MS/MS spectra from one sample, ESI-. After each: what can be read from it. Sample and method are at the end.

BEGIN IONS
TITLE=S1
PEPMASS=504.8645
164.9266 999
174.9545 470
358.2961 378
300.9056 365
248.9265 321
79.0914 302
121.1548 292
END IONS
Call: Likely inorganic or metal-containing ion. RT = 7.0 min Energy setting: 25.

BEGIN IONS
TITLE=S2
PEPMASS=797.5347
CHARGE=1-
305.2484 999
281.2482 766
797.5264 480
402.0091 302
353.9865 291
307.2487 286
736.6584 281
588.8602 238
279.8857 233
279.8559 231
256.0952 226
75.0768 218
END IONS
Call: Ion C44H78O10P-, likely [M-H]- of C44H79O10P; structure open. Class: Glycerophospholipids. RT = 7.2 min Energy setting: 25.
Peak assignments: 797.5264 precursor; 307.2487 C16H35O5-; 305.2484 C20H33O2-; 281.2482 C18H33O2-; 256.0952 C12H16O6-•

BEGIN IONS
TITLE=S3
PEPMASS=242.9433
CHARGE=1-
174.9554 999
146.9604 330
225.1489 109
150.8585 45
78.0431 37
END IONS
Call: Likely inorganic or metal-containing ion. A better scan would help confirm this. RT = 7.6 min Energy setting: 25.

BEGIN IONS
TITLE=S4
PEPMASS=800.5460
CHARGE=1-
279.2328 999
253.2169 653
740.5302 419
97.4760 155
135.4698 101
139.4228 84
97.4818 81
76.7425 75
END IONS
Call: Ion C43H79NO10P-, likely [M+HCOO]- of C42H78NO8P; structure open. Class: Glycerophospholipids. RT = 7.6 min Energy setting: 25.
Peak assignments: 279.2328 C18H31O2-; 253.2169 C16H29O2-

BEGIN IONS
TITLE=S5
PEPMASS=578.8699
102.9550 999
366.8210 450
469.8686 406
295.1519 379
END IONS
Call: Likely inorganic or metal-containing ion. RT = 7.6 min Energy setting: 25.

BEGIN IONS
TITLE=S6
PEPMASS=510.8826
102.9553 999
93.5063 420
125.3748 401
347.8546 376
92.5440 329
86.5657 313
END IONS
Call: Likely inorganic or metal-containing ion. A better scan would help confirm this. RT = 7.6 min Energy setting: 25.

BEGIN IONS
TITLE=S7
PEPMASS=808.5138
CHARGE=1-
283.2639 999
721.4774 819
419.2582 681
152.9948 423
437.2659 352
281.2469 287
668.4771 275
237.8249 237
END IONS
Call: Lipid PS 38:5 (C44H76NO10P, [M-H]-); chains and positions are not fixed. RT = 7.7 min Energy setting: 25.

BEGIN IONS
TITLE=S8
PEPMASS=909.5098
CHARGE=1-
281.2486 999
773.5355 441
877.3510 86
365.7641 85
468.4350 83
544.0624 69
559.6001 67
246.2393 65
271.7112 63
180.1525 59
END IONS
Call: Best ion formula, uncertain: C46H77F3O12P-. RT = 7.8 min Energy setting: 25.
Peak assignments: 281.2486 C18H33O2-

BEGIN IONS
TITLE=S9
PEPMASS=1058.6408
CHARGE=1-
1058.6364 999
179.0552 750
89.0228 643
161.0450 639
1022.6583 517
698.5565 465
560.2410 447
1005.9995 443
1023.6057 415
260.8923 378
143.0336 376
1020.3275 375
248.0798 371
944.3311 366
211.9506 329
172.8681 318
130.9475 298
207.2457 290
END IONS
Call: Best ion formula, uncertain: C52H97ClNO18-. Another ion of the same compound would help confirm this. RT = 7.8 min Energy setting: 25.

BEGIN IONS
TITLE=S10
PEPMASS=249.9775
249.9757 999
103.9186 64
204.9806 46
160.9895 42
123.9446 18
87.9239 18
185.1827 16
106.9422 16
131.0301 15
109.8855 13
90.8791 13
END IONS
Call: Likely inorganic or metal-containing ion. RT = 7.8 min Energy setting: 25.

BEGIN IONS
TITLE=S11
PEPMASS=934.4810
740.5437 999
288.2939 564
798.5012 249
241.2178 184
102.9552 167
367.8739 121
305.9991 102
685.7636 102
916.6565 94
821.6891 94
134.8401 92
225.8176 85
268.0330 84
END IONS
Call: Likely salt cluster ion: C2H4N2O10Cl12Na13-. RT = 7.9 min Energy setting: 25.

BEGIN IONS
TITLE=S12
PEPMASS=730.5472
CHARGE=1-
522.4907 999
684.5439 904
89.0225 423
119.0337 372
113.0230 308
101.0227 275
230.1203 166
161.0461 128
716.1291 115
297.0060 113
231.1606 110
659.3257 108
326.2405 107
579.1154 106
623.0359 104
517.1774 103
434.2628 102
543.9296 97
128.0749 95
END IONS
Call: Best ion formula, uncertain: C40H76NO10-. RT = 7.9 min Energy setting: 25.

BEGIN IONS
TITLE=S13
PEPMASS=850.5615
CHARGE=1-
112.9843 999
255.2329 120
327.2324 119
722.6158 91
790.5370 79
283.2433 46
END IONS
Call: Composition C47H81NO10P-; not identified further. A better scan would help confirm this. Much of the strong signal is not assigned to this ion. The spectrum may be mixed. RT = 8.2 min Energy setting: 25.

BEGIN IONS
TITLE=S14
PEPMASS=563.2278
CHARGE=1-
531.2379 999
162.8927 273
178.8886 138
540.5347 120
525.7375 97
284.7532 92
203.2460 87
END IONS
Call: Formula candidates: C32H35O9- (score 0.11, explains 32%). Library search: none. RT = 8.2 min Energy setting: 25.

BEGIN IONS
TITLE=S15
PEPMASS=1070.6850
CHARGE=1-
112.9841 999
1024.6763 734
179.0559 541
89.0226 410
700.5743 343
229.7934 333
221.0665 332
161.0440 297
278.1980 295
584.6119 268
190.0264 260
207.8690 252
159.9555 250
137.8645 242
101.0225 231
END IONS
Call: Composition C53H100NO20-; not identified further. A better scan would help confirm this. Much of the strong signal is not assigned to this ion. RT = 8.3 min Energy setting: 25.

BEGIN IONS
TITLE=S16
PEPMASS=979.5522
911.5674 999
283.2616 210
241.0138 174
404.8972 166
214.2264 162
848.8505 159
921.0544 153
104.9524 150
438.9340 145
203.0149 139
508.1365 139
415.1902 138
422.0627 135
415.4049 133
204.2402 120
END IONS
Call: Best ion formula, uncertain: C50H85NaO15P-. Another ion of the same compound would help confirm this. RT = 8.3 min Energy setting: 25.

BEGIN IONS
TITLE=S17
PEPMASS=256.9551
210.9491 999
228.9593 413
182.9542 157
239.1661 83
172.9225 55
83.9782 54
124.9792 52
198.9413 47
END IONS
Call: Likely inorganic or metal-containing ion. RT = 8.3 min Energy setting: 25.

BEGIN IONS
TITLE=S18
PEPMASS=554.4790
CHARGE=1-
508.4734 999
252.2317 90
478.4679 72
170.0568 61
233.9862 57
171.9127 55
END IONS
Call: Composition C33H64NO5-; not identified further. Class: Sphingolipids. A better scan would help confirm this. RT = 8.3 min Energy setting: 25.
Peak assignments: 508.4734 C32H62NO3- loss of CH2O2

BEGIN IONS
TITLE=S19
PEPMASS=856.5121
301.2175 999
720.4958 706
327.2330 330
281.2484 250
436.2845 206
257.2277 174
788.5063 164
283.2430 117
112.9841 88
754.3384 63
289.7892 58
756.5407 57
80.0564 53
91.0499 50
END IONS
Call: Probably PE 40:7, C45H76NO8P, as [M-H+HCOONa]-. Another ion of the same compound would help confirm this. The spectrum may be mixed. RT = 8.4 min Energy setting: 25.
Peak assignments: 327.2330 C22H31O2-; 301.2175 C20H29O2-; 283.2430 C21H31-; 281.2484 C18H33O2-; 257.2277 C19H29-

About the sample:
Organism or sample type: Homo sapiens
Acquired on: Thermo Q Exactive Orbitrap
Sample: blank injection
Study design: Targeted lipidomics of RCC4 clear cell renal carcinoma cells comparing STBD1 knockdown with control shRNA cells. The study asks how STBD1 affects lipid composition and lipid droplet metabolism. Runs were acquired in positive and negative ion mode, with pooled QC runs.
Method: negative ion mode
Extract: methanol-chloroform lipid extraction
Strain: RCC4
Genotype: control shRNA (shNC)
Material: renal cancer cells
Medium: DMEM with 10% fetal bovine serum
Title: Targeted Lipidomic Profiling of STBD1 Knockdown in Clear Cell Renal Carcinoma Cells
